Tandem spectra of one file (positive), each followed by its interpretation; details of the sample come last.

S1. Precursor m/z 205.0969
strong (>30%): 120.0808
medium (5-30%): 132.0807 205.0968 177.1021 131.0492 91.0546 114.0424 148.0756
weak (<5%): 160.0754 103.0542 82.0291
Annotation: Tentatively O=C1CNC(=O)C(Cc2ccccc2)N1 or a related isomer (C11H12N2O2, [M+H]+). Class: Carboxylic acids and derivatives. It comes off at 53 s.
Possible structures for C11H12N2O2 [M+H]+ (probability): O=C1CNC(=O)C(Cc2ccccc2)N1 (0.58); not listed (0.42)
Peak formulas, by exact mass: 91.0546: C7H7+; 120.0808: C8H10N+ (loss of C3H3NO2); 131.0492: C9H7O+ (loss of C2H6N2O); 132.0807: C9H10N+ (loss of C2H3NO2); 148.0756: C9H10NO+ (loss of C2H3NO); 160.0754: C10H10NO+ (loss of CH3NO); 177.1021: C10H13N2O+ (loss of CO); 205.0968: precursor

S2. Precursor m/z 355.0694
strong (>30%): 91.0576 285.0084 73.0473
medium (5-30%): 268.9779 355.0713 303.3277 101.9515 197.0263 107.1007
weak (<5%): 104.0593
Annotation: Reads as siloxane background ion. It comes off at 62 s.

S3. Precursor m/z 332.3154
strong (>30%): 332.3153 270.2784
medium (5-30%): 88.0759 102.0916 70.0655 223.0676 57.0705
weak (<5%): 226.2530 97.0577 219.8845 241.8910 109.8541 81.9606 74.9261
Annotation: C19H42NO3+; most likely C19H41NO3 as [M+H]+. No structure assigned. Class: Organonitrogen compounds. It comes off at 253 s.
Possible structures for C19H41NO3 [M+H]+ (probability): CCCCCCCCCCCCCN(CCO)CCOCCO (in silico) (0.20); not listed (0.80)
Peak formulas, by exact mass: 57.0705: C4H9+; 70.0655: C4H8N+; 88.0759: C4H10NO+; 102.0916: C5H12NO+; 226.2530: C15H32N+; 270.2784: C17H36NO+ (loss of C2H6O2); 332.3153: precursor

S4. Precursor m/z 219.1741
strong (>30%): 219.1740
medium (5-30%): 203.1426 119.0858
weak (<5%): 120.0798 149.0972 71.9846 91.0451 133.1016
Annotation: Ranked ion formulas (unconfirmed): C15H23O+, score 0.75. Assuming C15H23O+: fragment formulas: 203.1426 C14H19O+, 133.1016 C10H13+, 119.0858 C9H11+. It comes off at 259 s.

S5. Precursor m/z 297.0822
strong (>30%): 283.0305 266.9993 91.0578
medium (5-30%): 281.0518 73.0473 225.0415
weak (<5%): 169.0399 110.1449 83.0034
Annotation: Probably not a sample metabolite as such: iron adduct ion, FeC10H25O4S+. It comes off at 313 s.

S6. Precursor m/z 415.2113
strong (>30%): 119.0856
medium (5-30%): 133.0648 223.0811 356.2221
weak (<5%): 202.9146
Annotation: Tentative composition C24H31O6+. It comes off at 323 s.
Possible structures for C24H30O6 [M+H]+ (probability): Dimethyldibenzylidene sorbitol, Cc1ccc(C2OC3COC(c4ccc(C)c(C)c4)OC3C(C(O)CO)O2)cc1C (0.37); CCc1ccc(C2OC3COC(c4ccc(CC)cc4)OC3C(C(O)CO)O2)cc1 (0.05); not listed (0.58)
Peak formulas, by exact mass: 119.0856: C9H11+; 133.0648: C9H9O+

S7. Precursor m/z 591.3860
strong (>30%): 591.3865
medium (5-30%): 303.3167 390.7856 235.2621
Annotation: Ion formula C29H60KO9+; adduct and structure open. Another ion of the same compound would help confirm this. It comes off at 348 s.

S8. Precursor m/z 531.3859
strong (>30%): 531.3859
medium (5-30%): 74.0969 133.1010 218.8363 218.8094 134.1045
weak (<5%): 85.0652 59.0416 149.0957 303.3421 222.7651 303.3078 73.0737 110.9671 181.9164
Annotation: Ion formula C27H56NaO8+; adduct and structure open. Another ion of the same compound would help confirm this. It comes off at 349 s.

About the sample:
Organism: Pseudomonas donghuensis
Mass spectrometer: Q Exactive HF
Genotype: wild type
Strain: SVBP6
Dataset: Pseudomonas donghuensis - fungistatic metabolite - Kinetic profile
Repository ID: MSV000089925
